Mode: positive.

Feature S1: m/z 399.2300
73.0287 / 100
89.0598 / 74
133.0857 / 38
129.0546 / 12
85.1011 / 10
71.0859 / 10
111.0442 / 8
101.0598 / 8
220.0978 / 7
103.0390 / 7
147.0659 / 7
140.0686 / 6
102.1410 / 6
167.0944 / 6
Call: Low-mass fragments fit 103.0390 C4H7O3+, 89.0598 C4H9O2+, 85.1011 C6H13+, 73.0287 C3H5O2+, 71.0859 C5H11+. Often a marker: 89.0598 (polyethylene glycol unit); isomers are possible. Formula candidates: C20H35N2O4S+, score 0.20. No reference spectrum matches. RT 104 s.

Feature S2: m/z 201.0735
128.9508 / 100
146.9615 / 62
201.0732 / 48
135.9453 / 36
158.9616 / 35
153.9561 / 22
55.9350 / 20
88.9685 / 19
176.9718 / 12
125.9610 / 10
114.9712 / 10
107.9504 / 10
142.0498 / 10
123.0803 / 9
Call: Likely inorganic or metal-containing ion. RT 135 s.

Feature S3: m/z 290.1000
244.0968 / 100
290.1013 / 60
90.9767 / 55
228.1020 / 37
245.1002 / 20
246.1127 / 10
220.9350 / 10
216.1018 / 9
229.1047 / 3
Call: Tentative composition C13H17NNaO5+. Another ion of the same compound would help confirm this. RT 143 s.

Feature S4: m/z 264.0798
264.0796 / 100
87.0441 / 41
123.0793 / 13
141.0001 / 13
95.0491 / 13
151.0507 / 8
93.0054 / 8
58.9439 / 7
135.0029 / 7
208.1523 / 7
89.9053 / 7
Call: Tentatively N-(4,6-dimethylpyrimidin-2-yl)benzenesulfonamide, Cc1cc(C)nc(NS(=O)(=O)c2ccccc2)n1 (C12H13N3O2S, [M+H]+). Likely class: Benzene and substituted derivatives. A better scan would help confirm this. RT 145 s.
Fragment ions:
87.0441: C4H7O2+
95.0491: C6H7O+
123.0793: C6H9N3+•
141.0001: C6H5O2S+
151.0507: C7H7N2O2+
264.0796: C12H14N3O2S+ precursor
Candidates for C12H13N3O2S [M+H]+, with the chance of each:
N-(4,6-dimethylpyrimidin-2-yl)benzenesulfonamide, Cc1cc(C)nc(NS(=O)(=O)c2ccccc2)n1, p=64%
other, p=36%

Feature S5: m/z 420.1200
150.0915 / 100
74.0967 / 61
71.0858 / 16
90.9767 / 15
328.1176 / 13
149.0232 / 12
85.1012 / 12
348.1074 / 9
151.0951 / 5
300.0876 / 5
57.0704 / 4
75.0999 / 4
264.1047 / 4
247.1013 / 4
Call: Low-mass fragments fit 85.1012 C6H13+, 74.0967 C4H12N+, 71.0858 C5H11+. No confident formula. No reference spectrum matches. RT 153 s.

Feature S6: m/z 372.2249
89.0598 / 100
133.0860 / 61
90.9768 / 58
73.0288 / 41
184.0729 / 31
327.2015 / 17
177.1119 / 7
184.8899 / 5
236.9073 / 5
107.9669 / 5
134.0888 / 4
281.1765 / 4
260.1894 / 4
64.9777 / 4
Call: Low-mass fragments fit 89.0598 C4H9O2+, 73.0288 C3H5O2+. Often a marker: 89.0598 (polyethylene glycol unit); isomers are possible. No confident formula. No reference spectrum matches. RT 297 s.

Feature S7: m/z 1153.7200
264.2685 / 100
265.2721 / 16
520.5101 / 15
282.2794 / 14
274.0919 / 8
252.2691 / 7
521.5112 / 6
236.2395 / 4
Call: Tentatively GM3 d18:1/16:0, CCCCCCCCCCCCCC=CC(O)C(COC1OC(CO)C(OC2OC(CO)C(O)C(OC3(C(=O)O)CC(O)C(NC(C)=O)C(C(O)C(O)CO)O3)C2O)C(O)C1O)NC(=O)CCCCCCCCCCCCCCC or a related isomer (C57H104N2O21, [M+H]+). Likely class: Sphingolipids. RT 308 s.
Fragment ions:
252.2691: C17H34N+
264.2685: C18H34N+
274.0919: C11H16NO7+
282.2794: C18H36NO+
Candidates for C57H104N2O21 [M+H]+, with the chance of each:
GM3 d18:1/16:0, CCCCCCCCCCCCCC=CC(O)C(COC1OC(CO)C(OC2OC(CO)C(O)C(OC3(C(=O)O)CC(O)C(NC(C)=O)C(C(O)C(O)CO)O3)C2O)C(O)C1O)NC(=O)CCCCCCCCCCCCCCC, p=65%
other, p=35%

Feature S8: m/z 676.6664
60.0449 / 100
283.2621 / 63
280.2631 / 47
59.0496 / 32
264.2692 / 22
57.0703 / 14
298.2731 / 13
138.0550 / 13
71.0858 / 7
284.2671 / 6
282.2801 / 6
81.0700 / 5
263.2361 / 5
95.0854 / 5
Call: Low-mass fragments fit 81.0700 C6H9+, 71.0858 C5H11+, 60.0449 C2H6NO+, 59.0496 C3H7O+, 57.0703 C4H9+. No confident formula. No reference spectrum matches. RT 321 s.

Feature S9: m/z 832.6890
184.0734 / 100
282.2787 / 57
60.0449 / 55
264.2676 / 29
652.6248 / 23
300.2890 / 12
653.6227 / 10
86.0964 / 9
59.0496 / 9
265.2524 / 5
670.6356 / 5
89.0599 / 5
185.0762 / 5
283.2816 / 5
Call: Neutral losses: C6H12O6 to 652.6248. Low-mass fragments fit 86.0964 C5H12N+, 60.0449 C2H6NO+, 59.0496 C3H7O+. No confident formula. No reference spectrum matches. RT 325 s.

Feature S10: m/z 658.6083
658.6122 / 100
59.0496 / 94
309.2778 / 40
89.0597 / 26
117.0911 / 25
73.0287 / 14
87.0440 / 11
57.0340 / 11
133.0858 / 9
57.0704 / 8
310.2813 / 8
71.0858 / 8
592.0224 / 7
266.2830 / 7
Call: Probably Cer 41:1;O2, C41H81NO3, as [M+Na]+. Another ion of the same compound would help confirm this. RT 326 s.
Fragment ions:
57.0340: C3H5O+
57.0704: C4H9+
59.0496: C3H7O+
71.0858: C5H11+
73.0287: C3H5O2+
87.0440: C4H7O2+
117.0911: C6H13O2+
266.2830: C18H36N+
658.6122: C41H81NNaO3+ precursor

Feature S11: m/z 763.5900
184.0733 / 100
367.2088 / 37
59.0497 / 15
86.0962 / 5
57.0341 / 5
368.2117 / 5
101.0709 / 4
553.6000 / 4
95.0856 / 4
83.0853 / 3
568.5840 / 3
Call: Low-mass fragments fit 86.0962 C5H12N+, 59.0497 C3H7O+. No confident formula. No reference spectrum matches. RT 327 s.

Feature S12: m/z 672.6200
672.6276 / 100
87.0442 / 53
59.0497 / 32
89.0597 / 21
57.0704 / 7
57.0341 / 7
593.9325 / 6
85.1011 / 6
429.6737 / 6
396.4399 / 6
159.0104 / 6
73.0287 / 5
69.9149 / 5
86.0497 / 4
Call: Low-mass fragments fit 89.0597 C4H9O2+, 87.0442 C4H7O2+, 85.1011 C6H13+, 73.0287 C3H5O2+, 59.0497 C3H7O+, 57.0704 C4H9+, 57.0341 C3H5O+. Often a marker: 89.0597 (polyethylene glycol unit); isomers are possible. No confident formula. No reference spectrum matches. RT 329 s.

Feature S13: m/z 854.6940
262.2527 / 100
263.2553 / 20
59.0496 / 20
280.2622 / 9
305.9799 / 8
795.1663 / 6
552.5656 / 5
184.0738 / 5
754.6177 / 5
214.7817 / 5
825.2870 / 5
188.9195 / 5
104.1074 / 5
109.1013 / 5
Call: Tentative composition C46H96NO12+. Another ion of the same compound would help confirm this. RT 330 s.
Fragment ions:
59.0496: C3H7O+
104.1074: C5H14NO+
109.1013: C8H13+
262.2527: C18H32N+
280.2622: C18H34NO+
754.6177: C44H84NO8+

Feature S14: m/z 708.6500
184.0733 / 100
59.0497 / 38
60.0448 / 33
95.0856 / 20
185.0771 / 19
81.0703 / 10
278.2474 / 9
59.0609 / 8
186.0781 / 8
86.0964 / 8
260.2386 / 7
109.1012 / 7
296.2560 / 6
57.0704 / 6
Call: Low-mass fragments fit 109.1012 C8H13+, 95.0856 C7H11+, 86.0964 C5H12N+, 81.0703 C6H9+, 60.0448 C2H6NO+, 59.0609 C2H7N2+, 59.0497 C3H7O+, 57.0704 C4H9+. No confident formula. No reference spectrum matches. RT 331 s.

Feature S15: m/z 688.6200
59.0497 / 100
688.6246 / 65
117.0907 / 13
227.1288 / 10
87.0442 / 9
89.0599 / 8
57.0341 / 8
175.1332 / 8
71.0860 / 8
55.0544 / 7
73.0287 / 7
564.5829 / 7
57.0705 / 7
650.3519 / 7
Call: Probably Cer 42:1;O3, C42H83NO4, as [M+Na]+. Another ion of the same compound would help confirm this. RT 334 s.
Fragment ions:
55.0544: C4H7+
57.0341: C3H5O+
57.0705: C4H9+
59.0497: C3H7O+
71.0860: C5H11+
73.0287: C3H5O2+
87.0442: C4H7O2+
117.0907: C6H13O2+
175.1332: C9H19O3+
227.1288: C12H19O4+
688.6246: C42H83NNaO4+ precursor

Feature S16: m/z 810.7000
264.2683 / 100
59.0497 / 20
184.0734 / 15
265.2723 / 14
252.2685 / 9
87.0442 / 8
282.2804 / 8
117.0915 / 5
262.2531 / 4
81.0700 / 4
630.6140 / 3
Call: Low-mass fragments fit 117.0915 C6H13O2+, 87.0442 C4H7O2+, 59.0497 C3H7O+. No confident formula. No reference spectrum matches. RT 335 s.

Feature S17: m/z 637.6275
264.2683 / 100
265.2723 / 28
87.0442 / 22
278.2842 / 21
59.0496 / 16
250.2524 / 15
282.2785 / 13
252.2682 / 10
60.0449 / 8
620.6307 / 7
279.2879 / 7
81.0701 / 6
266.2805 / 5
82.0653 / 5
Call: Formula candidates: C40H81N2O3+, score 0.64. Top candidate: [M+H]+ of C40H80N2O3. Assuming C40H81N2O3+: main product ions: 282.2785 C18H36NO+, 278.2842 C19H36N+, 264.2683 C18H34N+, 252.2682 C17H34N+, 250.2524 C17H32N+, 87.0442 C4H7O2+, 82.0653 C5H8N+, 81.0701 C6H9+, 60.0449 C2H6NO+, 59.0496 C3H7O+. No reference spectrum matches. RT 336 s.

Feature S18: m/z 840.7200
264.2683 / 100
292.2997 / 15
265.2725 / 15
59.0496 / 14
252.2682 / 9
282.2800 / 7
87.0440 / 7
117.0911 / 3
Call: Low-mass fragments fit 87.0440 C4H7O2+, 59.0496 C3H7O+. No confident formula. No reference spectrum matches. RT 339 s.

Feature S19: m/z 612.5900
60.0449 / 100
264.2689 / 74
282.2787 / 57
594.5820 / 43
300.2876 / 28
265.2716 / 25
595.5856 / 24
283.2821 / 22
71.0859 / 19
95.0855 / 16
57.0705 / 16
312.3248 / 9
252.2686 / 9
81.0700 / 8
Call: A weak lead: Cer 38:0;O3, C38H77NO4, [M+H]+. RT 343 s.
Fragment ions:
57.0705: C4H9+
60.0449: C2H6NO+
71.0859: C5H11+
81.0700: C6H9+
95.0855: C7H11+
252.2686: C17H34N+
264.2689: C18H34N+
282.2787: C18H36NO+
312.3248: C20H42NO+
594.5820: C38H76NO3+ (loss of H2O)

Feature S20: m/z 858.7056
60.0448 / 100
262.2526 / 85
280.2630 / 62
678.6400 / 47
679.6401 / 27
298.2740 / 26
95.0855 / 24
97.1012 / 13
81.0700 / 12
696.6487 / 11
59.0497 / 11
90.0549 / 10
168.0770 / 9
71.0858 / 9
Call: Tentative composition C49H96NO10+. RT 344 s.
Fragment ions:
59.0497: C3H7O+
60.0448: C2H6NO+
71.0858: C5H11+
81.0700: C6H9+
90.0549: C3H8NO2+
95.0855: C7H11+
97.1012: C7H13+
262.2526: C18H32N+
280.2630: C18H34NO+
298.2740: C18H36NO2+
678.6400: C43H84NO4+
679.6401: C47H83O2+
696.6487: C43H86NO5+

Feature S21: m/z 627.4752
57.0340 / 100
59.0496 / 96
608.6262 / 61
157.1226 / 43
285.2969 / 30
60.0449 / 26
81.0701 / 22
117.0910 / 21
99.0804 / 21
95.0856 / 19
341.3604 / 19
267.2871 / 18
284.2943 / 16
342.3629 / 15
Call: Low-mass fragments fit 157.1226 C9H17O2+, 95.0856 C7H11+, 81.0701 C6H9+, 60.0449 C2H6NO+, 59.0496 C3H7O+, 57.0340 C3H5O+. No confident formula. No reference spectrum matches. RT 346 s.

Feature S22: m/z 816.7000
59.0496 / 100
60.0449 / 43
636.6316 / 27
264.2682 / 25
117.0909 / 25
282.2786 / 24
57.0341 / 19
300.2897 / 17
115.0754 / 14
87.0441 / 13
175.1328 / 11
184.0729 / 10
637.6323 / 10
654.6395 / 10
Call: Low-mass fragments fit 87.0441 C4H7O2+, 60.0449 C2H6NO+, 59.0496 C3H7O+, 57.0341 C3H5O+. No confident formula. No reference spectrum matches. RT 348 s.

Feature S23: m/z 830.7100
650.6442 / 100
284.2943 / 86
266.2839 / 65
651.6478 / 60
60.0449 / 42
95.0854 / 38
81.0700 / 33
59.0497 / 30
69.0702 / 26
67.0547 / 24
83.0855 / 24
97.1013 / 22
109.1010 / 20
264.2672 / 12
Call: A weak lead: HexCer 42:0;O3, C48H95NO9, [M+H]+. RT 349 s.
Fragment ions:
59.0497: C3H7O+
60.0449: C2H6NO+
67.0547: C5H7+
69.0702: C5H9+
81.0700: C6H9+
83.0855: C6H11+
95.0854: C7H11+
97.1013: C7H13+
109.1010: C8H13+
264.2672: C18H34N+
266.2839: C18H36N+
284.2943: C18H38NO+
650.6442: C42H84NO3+
651.6478: C46H83O+

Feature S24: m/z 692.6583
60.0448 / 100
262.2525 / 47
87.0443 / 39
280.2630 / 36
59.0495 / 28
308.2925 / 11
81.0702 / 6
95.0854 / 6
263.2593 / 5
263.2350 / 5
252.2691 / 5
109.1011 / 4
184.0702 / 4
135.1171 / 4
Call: Low-mass fragments fit 95.0854 C7H11+, 87.0443 C4H7O2+, 81.0702 C6H9+, 60.0448 C2H6NO+, 59.0495 C3H7O+. Formula candidates: C44H86NO4+, score 0.34. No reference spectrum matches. RT 351 s.

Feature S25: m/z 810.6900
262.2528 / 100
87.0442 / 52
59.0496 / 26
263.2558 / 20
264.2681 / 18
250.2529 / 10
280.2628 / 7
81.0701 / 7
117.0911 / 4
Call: Low-mass fragments fit 87.0442 C4H7O2+, 81.0701 C6H9+, 59.0496 C3H7O+. No confident formula. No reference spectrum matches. RT 352 s.

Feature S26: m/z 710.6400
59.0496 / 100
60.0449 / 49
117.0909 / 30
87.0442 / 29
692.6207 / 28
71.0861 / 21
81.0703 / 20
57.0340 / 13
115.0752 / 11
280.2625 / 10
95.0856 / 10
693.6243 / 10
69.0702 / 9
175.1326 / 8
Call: Low-mass fragments fit 95.0856 C7H11+, 87.0442 C4H7O2+, 81.0703 C6H9+, 71.0861 C5H11+, 69.0702 C5H9+, 60.0449 C2H6NO+, 59.0496 C3H7O+, 57.0340 C3H5O+. Formula candidates: C47H84NO3+, score 0.15. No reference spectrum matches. RT 357 s.

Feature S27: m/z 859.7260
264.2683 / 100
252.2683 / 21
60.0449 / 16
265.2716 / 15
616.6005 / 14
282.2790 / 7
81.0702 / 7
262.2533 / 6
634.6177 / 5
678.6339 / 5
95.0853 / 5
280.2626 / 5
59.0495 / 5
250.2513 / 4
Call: Low-mass fragments fit 81.0702 C6H9+, 60.0449 C2H6NO+. No confident formula. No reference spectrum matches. RT 365 s.

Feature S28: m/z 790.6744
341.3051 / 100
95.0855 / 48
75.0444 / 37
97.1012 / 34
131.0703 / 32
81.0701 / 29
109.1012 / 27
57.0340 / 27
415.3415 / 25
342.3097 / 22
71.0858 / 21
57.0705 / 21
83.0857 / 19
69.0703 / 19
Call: Tentative composition C45H92NO9+. RT 375 s.
Fragment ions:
57.0340: C3H5O+
57.0705: C4H9+
69.0703: C5H9+
71.0858: C5H11+
75.0444: C3H7O2+
81.0701: C6H9+
83.0857: C6H11+
95.0855: C7H11+
97.1012: C7H13+
109.1012: C8H13+
131.0703: C6H11O3+
341.3051: C21H41O3+
415.3415: C24H47O5+
Candidates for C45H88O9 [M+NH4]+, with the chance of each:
CCCCCCCCCCCCCCCCCC(=O)OCC(O)COCC(O)COCC(O)COC(=O)CCCCCCCCCCCCCCCCC, p=11%
other, p=89%

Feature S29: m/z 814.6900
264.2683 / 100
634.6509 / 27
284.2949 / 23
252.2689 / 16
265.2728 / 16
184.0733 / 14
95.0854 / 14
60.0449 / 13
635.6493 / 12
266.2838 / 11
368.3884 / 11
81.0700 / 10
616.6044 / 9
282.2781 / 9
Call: Tentative composition C49H93NNaO6+. Another ion of the same compound would help confirm this. RT 376 s.
Fragment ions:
60.0449: C2H6NO+
81.0700: C6H9+
95.0854: C7H11+
252.2689: C17H34N+
264.2683: C18H34N+
266.2838: C18H36N+
282.2781: C18H36NO+
284.2949: C18H38NO+
368.3884: C24H50NO+
616.6044: C41H78NO2+
634.6509: C42H84NO2+

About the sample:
Sample origin: Homo sapiens
Acquired on: Q Exactive
Method: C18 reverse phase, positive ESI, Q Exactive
Run type: standard
Extract: ethanol-water (9:1)
MassIVE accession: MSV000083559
